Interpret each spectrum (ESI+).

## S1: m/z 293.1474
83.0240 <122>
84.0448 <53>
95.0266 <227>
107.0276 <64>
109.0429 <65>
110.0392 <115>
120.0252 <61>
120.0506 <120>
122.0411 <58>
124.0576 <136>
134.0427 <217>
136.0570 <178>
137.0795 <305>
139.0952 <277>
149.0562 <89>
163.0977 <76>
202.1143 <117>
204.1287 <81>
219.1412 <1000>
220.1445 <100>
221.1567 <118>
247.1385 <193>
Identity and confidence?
By mass alone: 163.0977 C8H11N4+, 84.0448 C4H6NO+, 83.0240 C3H3N2O+. Formula: undetermined. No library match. RT 1.1 min.

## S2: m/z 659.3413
70.0266 <64>
120.0508 <139>
141.0751 <211>
169.0734 <372> "C8H11NO3+•"
170.0767 <38>
199.0871 <205> "C12H11N2O+"
217.1147 <90>
227.0847 <454> "C18H11+"
228.0881 <57>
229.1002 <154> "C18H13+"
245.1102 <98>
247.1124 <84> "C18H15O+"
298.1415 <71>
316.1541 <93> "C18H22NO4+"
326.1603 <57>
344.1719 <1000> "C17H22N5O3+"
345.1748 <199>
413.2118 <37>
491.2466 <137> "C19H35N6O9+ loss of C13H12"
492.2502 <46>
588.3016 <38>
659.3414 <283> "C32H47N6O9+ precursor"
Annotation?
Tentative composition C32H47N6O9+. The call may need more than this one scan. (p = 0.74). RT 3.0 min.
Candidates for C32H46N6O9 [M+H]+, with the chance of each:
  CC(N)C(=O)N1CCCC1C(=O)NC(Cc1ccccc1)C(=O)N1CCCC1C(=O)NC(CCC(=O)O)C(=O)NC(C(=O)O)C(C)C (in silico) (0.15)
  none of these (0.85)

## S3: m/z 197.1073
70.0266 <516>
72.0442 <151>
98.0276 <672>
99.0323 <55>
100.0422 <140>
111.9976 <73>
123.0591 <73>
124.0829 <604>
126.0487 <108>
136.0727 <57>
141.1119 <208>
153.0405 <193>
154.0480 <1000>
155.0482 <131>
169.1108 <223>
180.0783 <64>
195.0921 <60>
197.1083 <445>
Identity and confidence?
Losses from the precursor: CO to 169.1108. Formula: undetermined. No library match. RT 5.3 min.

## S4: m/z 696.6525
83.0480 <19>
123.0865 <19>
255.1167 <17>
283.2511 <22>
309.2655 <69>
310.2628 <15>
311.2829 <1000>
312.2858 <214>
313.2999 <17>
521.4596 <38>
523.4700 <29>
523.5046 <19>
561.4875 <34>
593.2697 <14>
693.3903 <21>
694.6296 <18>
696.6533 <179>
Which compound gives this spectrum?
Formula candidates: C43H86NO5+, score 0.59. Top candidate: [M+NH4]+ of C43H82O5. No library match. RT 6.7 min.

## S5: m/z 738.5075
120.9352 <375>
137.1064 <67>
145.9694 <69>
163.9835 <1000>
190.8770 <73>
194.9816 <739> "C6H5NaO4P+"
413.1996 <97>
547.4669 <106>
551.4977 <67>
565.5153 <181> "C34H70NaO4+ loss of C5H4NO4P"
566.5212 <94>
569.4494 <72>
575.5033 <417> "C37H67O4+ loss of C2H7NNaO4P"
576.5029 <261>
597.4839 <644> "C37H66NaO4+ loss of C2H8NO4P"
598.4886 <127>
622.0414 <75>
644.0128 <87>
695.4623 <344> "C37H69NaO8P+ loss of C2H5N"
696.4672 <198>
735.4803 <116>
738.5027 <395> "C39H74NNaO8P+ precursor"
What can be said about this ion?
The ion is C39H74NNaO8P+. This ion alone may not settle the call. (p = 0.92). RT 7.0 min.

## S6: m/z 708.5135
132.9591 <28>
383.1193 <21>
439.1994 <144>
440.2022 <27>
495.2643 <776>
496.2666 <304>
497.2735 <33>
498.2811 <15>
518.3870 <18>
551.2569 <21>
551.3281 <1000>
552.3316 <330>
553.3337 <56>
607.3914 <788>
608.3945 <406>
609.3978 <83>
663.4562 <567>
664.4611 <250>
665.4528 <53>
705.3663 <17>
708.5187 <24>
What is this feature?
Formula candidates: C44H71NO4P+, score 0.08. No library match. RT 8.4 min.

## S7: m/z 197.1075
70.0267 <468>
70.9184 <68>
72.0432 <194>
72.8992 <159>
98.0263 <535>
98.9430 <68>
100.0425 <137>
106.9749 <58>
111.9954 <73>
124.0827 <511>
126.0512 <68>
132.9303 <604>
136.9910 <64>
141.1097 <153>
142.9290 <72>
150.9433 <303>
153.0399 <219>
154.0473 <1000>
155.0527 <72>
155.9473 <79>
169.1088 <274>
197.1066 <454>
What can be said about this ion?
Formula: undetermined. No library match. RT 9.8 min.

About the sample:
Organism: Staphylococcus sp.
MS platform: impact HD
Extract: SPE HLB, 100% MeOH elution
Setting: human skin isolate
Medium: TSB
Material: culture extract of skin isolate
Dataset: Human Skin Microbiome Isolates
